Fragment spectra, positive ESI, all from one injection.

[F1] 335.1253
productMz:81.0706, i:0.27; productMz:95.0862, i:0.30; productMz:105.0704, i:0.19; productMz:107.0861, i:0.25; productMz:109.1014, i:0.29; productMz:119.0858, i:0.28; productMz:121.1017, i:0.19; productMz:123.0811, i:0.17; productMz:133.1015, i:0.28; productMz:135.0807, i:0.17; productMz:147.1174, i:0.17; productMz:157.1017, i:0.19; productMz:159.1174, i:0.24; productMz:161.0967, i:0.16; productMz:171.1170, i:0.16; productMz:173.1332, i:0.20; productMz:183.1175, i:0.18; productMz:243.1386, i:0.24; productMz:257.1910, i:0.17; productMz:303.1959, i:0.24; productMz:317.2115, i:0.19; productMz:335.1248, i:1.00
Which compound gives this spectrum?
Likely Benzyl butyl phthalate, CCCCOC(=O)c1ccccc1C(=O)OCc1ccccc1 or a close isomer (C19H20O4, [M+Na]+). Class: Benzene and substituted derivatives. This ion alone may not settle the call. It comes off at 631 s.
Peak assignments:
  335.1248 C19H20NaO4+ precursor
  243.1386 C16H19O2+
  183.1175 C14H15+
  173.1332 C13H17+
  171.1170 C13H15+
  161.0967 C11H13O+
  159.1174 C12H15+
  157.1017 C12H13+
  147.1174 C11H15+
  135.0807 C9H11O+
  133.1015 C10H13+
  123.0811 C8H11O+
  121.1017 C9H13+
  119.0858 C9H11+
  109.1014 C8H13+
  107.0861 C8H11+
  105.0704 C8H9+
  95.0862 C7H11+
  81.0706 C6H9+

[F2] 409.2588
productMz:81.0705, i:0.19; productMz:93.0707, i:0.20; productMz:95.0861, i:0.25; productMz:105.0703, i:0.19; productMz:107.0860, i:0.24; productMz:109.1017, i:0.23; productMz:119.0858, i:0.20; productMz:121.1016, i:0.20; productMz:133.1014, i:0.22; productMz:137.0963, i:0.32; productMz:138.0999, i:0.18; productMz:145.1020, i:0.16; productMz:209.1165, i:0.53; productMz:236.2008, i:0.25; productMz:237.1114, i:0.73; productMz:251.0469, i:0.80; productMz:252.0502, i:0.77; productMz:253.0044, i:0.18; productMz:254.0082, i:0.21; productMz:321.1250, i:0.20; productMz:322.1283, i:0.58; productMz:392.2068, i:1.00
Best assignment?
C23H37O6+; most likely C23H36O6 as [M+H]+. No structure assigned. It comes off at 631 s.

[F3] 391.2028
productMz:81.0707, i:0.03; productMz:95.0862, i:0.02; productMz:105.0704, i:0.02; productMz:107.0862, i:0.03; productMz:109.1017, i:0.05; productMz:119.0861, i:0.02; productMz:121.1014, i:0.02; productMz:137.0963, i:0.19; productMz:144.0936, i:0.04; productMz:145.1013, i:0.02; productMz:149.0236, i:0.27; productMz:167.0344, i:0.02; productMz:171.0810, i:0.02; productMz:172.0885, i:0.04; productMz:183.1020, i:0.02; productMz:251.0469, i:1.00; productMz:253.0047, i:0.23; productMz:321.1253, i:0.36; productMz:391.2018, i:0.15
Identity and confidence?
C22H32O4P+; most likely C22H31O4P as [M+H]+. No structure assigned. Class: Organic phosphoric acids and derivatives. It comes off at 631 s.
Peak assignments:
  391.2018 C22H32O4P+ precursor
  321.1253 C17H22O4P+
  251.0469 C12H12O4P+
  137.0963 C9H13O+
  109.1017 C8H13+
Ranked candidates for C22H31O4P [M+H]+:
  0.11 bis[4-(2-methylbutan-2-yl)phenyl] hydrogen phosphate, CCC(C)(C)c1ccc(OP(=O)(O)Oc2ccc(C(C)(C)CC)cc2)cc1
  0.89 something else

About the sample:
Source given for the study: environmental samples
Acquired on: Q Exactive
Preparation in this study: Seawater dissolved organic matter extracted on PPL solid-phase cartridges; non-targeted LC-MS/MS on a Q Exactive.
Setting: California Current Ecosystem, summer 2019
Extract: PPL solid-phase extraction
Material: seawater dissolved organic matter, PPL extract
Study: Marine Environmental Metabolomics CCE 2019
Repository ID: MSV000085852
